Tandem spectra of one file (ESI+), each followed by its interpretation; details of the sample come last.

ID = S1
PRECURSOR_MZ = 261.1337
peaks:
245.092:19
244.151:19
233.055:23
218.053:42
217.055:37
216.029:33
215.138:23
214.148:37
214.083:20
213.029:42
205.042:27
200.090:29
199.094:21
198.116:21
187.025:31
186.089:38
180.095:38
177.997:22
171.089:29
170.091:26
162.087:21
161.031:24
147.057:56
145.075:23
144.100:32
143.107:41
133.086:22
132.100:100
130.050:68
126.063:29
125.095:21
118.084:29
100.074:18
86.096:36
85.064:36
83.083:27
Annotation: Low-mass fragments fit 86.096 C5H12N+. Eluted at 55 s.

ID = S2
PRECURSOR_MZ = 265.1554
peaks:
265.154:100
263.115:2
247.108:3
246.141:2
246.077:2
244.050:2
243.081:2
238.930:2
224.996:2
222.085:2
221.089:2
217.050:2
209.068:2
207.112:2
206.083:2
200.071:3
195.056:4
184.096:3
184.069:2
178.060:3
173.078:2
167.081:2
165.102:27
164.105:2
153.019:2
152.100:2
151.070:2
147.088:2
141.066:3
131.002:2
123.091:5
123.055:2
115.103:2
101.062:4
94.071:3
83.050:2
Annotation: Low-mass fragments fit 165.102 C9H13N2O+, 123.091 C7H11N2+. Ranked ion formulas (unconfirmed): C14H21N2O3+, score 0.29. Eluted at 49 s.

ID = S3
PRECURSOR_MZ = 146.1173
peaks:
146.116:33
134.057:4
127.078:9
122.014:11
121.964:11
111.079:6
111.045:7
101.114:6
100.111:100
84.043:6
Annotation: Precursor loses CH2O2 to 100.111. Best ion formula, uncertain: C7H16NO2+. The call may need more than this one scan. Eluted at 44 s.

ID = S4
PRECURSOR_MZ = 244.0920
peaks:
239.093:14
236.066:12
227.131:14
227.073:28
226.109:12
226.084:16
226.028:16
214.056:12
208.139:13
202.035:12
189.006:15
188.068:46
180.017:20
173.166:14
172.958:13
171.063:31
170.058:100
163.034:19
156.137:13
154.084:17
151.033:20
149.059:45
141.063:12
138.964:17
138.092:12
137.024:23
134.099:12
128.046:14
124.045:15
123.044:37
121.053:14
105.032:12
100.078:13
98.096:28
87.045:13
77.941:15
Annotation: Unassigned. Eluted at 42 s.

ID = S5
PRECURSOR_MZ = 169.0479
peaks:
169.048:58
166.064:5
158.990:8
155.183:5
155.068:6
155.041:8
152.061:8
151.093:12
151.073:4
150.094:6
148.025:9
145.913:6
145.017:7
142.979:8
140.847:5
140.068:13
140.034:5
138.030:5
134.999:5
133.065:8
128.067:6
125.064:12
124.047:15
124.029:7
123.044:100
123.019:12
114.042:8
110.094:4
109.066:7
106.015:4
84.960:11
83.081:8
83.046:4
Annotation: Low-mass fragments fit 140.034 C6H6NO3+, 123.044 C7H7O2+. Eluted at 44 s.

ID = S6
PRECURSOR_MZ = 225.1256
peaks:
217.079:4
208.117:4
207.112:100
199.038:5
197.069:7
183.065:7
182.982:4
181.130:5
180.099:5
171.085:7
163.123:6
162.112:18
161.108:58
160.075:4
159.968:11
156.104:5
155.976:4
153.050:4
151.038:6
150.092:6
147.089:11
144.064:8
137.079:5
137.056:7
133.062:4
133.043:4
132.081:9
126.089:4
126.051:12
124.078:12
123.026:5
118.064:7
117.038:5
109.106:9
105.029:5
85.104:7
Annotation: Low-mass fragments fit 163.123 C10H15N2+, 132.081 C9H10N+. Eluted at 60 s.

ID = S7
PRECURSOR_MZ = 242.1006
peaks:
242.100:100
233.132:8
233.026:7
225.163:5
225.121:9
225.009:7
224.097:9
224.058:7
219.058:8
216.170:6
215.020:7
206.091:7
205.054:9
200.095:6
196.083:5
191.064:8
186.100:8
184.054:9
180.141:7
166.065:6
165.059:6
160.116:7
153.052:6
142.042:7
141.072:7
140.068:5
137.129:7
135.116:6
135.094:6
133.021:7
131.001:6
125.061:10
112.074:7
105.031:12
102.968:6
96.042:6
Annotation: Precursor loses C6H10O4 to 96.042. Ion formula C9H17NNaO5+; adduct and structure open. This ion alone may not settle the call. Eluted at 36 s.

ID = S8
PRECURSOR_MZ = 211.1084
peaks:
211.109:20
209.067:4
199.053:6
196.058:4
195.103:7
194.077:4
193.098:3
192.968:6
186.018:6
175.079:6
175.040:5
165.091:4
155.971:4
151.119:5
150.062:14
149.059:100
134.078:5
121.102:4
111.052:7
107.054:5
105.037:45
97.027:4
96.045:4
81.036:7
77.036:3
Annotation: Best ion formula, uncertain: C10H15N2O3+. This scan alone may not settle the call. Eluted at 81 s.

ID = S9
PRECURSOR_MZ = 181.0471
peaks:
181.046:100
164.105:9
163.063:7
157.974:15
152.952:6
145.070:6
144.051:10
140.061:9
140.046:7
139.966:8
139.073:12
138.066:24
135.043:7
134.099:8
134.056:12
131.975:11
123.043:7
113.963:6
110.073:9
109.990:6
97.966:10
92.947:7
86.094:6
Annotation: Precursor loses HCl to 145.070. Eluted at 35 s.

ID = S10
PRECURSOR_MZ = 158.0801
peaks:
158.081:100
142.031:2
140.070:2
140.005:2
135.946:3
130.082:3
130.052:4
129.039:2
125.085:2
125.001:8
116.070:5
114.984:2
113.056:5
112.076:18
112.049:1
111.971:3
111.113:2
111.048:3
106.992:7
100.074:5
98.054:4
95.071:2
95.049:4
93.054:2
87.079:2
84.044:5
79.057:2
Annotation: Precursor loses H2O to 140.070, C2H2O to 116.070. Ion formula C7H12NO3+; adduct and structure open. This scan alone may not settle the call. Eluted at 34 s.

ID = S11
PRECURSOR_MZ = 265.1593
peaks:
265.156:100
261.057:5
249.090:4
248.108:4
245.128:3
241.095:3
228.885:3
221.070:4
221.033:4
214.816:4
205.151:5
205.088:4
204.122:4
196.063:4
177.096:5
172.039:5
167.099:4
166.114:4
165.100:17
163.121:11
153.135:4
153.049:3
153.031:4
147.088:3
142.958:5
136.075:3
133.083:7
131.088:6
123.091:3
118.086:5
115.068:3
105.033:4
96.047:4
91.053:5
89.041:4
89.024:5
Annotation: Low-mass fragments fit 118.086 C5H12NO2+, 89.024 C3H5O3+. Eluted at 48 s.

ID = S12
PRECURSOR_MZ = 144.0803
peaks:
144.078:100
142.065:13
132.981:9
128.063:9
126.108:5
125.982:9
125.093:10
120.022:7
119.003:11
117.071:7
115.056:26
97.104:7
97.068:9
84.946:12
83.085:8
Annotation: Low-mass fragments fit 142.065 C10H8N+. Eluted at 75 s.

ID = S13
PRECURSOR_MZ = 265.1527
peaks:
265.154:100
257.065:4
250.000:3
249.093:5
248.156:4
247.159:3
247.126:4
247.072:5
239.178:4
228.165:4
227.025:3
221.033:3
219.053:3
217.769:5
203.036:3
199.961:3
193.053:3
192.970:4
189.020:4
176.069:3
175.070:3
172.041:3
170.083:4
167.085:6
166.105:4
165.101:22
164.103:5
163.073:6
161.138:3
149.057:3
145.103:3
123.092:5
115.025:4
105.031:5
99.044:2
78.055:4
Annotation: Low-mass fragments fit 123.092 C7H11N2+, 78.055 C2H8NO2+. Eluted at 50 s.

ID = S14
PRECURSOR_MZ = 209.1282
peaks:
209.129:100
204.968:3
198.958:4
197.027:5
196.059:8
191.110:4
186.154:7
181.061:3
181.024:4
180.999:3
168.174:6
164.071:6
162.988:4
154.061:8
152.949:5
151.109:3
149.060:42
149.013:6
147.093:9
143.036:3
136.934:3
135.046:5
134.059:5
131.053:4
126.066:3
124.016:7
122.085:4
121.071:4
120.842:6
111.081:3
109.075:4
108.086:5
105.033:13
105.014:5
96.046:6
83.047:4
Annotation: Precursor loses C2H7N to 164.071. Best ion formula, uncertain: C11H17N2O2+. Eluted at 74 s.

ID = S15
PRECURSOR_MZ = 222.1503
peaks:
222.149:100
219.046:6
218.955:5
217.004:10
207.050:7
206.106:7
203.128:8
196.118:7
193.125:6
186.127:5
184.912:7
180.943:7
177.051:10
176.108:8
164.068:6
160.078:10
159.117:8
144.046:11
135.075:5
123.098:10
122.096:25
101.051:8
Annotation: Precursor loses C2H6O to 176.108. Low-mass fragments fit 159.117 C12H15+, 122.096 C8H12N+. Eluted at 79 s.

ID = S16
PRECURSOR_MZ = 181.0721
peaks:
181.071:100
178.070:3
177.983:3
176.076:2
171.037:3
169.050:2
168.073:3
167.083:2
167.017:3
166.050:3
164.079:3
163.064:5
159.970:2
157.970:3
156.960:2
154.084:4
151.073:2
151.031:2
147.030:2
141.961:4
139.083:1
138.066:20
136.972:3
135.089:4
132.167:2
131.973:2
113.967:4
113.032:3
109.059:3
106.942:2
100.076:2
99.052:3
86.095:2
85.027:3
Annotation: Precursor loses HNCO to 138.066. Tentatively Theobromine, Cn1cnc2c1c(=O)[nH]c(=O)n2C (C7H8N4O2, [M+H]+). Eluted at 39 s.

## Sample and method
Species: Homo sapiens
Instrument: maXis
Study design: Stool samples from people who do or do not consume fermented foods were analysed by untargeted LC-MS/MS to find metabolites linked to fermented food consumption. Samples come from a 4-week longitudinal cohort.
Material: feces
Dataset: Danone fermentation study
